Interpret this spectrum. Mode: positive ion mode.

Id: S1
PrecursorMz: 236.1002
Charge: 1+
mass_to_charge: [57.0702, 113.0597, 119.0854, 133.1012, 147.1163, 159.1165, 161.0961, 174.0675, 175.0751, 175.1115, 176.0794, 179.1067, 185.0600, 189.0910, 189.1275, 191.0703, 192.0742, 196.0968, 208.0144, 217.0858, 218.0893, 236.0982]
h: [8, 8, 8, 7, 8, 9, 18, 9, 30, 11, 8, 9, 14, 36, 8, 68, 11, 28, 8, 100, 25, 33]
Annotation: Likely formula C13H14O4 ([M+H]+, ion C13H15O4+). What was isolated is the M+1 isotope of that ion. Confidence 0.79. It comes off at 3.3 min.

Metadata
Organism or sample type: Alternaria
Instrument: Q Exactive
Time: 3 weeks
Extract: ethyl acetate
Method: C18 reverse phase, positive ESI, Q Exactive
Material: fungal culture extract
Data set: Chemical and Genetic Fungal Diversity
MassIVE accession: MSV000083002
